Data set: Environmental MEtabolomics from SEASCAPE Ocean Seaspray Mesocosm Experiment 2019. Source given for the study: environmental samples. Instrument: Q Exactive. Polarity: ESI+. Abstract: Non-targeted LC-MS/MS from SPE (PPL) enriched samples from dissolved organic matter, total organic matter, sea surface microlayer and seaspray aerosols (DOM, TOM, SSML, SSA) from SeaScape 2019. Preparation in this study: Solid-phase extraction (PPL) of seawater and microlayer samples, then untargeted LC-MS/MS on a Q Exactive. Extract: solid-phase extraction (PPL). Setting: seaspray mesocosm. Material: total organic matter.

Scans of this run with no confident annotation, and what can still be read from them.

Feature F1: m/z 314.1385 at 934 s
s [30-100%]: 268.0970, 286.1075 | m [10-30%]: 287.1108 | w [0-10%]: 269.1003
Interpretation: Likely Coumarin 314, CCOC(=O)c1cc2cc3c4c(c2oc1=O)CCCN4CCC3 (C18H19NO4, [M+H]+). Class: Coumarins and derivatives. Confidence 0.86.
Candidates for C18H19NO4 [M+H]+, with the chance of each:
Coumarin 314, CCOC(=O)c1cc2cc3c4c(c2oc1=O)CCCN4CCC3, p=0.86
none of these, p=0.14
Peaks:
286.1075: C16H16NO4+ loss of C2H4
268.0970: C16H14NO3+ loss of C2H6O

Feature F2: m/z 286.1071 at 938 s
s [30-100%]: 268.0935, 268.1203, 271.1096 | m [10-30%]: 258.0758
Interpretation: Ion formula C16H16NO4+; adduct and structure open. A better scan would help confirm this.

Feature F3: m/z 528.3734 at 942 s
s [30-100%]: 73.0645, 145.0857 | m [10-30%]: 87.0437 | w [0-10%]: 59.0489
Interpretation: Ion C25H54NO10+, likely [M+NH4]+ of C25H50O10; structure open. Confidence 0.84.
Peaks:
145.0857: C7H13O3+
87.0437: C4H7O2+
73.0645: C4H9O+
59.0489: C3H7O+

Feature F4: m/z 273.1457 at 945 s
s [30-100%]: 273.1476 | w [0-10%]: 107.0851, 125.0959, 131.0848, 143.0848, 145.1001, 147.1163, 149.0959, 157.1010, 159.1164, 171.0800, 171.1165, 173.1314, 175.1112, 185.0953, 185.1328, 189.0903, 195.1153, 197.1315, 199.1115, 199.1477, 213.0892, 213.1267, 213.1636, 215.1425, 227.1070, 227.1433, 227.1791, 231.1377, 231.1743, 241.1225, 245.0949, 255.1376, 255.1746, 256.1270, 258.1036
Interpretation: Fragments with one fitting formula: 159.1164 C12H15+, 149.0959 C10H13O+, 147.1163 C11H15+, 125.0959 C8H13O+, 107.0851 C8H11+. No confident formula. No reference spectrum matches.

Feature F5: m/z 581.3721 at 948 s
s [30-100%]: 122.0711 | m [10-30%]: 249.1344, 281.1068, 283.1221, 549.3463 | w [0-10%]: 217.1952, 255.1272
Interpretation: Neutral losses: CH4O to 549.3463. Fragments with one fitting formula: 122.0711 C6H8N3+. Candidate ion formulas, none certain: C30H53N4O5S+ 0.43. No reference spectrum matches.

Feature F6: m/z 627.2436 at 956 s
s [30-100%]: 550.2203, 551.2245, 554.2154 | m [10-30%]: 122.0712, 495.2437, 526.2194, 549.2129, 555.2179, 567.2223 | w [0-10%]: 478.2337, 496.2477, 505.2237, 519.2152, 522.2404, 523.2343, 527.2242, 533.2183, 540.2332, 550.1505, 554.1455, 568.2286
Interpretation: Neutral losses: C2H4O2 to 567.2223. Fragments with one fitting formula: 122.0712 C6H8N3+. No confident formula. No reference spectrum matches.

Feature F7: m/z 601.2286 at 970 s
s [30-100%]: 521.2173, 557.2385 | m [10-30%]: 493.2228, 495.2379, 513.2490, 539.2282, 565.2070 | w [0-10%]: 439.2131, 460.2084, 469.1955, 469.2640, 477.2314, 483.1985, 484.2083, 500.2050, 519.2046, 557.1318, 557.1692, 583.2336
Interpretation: Ion C32H33N4O8+, likely [M+H]+ of C32H32N4O8; structure open. Confidence 0.80.
Peaks:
565.2070: C32H29N4O6+ loss of 2 H2O
557.2385: C31H33N4O6+ loss of CO2
539.2282: C31H31N4O5+ loss of CH2O3
513.2490: C30H33N4O4+ loss of C2O4
495.2379: C30H31N4O3+ loss of C2H2O5
469.1955: C25H29N2O7+ loss of C7H4N2O
439.2131: C27H27N4O2+ loss of C5H6O6

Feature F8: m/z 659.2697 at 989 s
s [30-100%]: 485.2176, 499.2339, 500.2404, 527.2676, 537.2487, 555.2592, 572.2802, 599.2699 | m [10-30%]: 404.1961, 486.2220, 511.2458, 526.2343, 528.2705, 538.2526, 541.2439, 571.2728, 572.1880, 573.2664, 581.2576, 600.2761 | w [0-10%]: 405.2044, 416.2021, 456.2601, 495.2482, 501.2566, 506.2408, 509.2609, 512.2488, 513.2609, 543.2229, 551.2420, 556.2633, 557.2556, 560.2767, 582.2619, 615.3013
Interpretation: Ion C35H39N4O9+, likely [M+H]+ of C35H38N4O9; structure open. A better scan would help confirm this. Confidence 0.70.
Peaks:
572.1880: C30H28N4O8+•
560.2767: C32H38N3O6+ loss of C3HNO3
543.2229: C30H31N4O6+ loss of C5H8O3
527.2676: C33H37NO5+•
526.2343: C31H32N3O5+ loss of C4H7NO4
495.2482: C28H35N2O6+ loss of C7H4N2O3
416.2021: C18H30N3O8+
404.1961: C24H26N3O3+
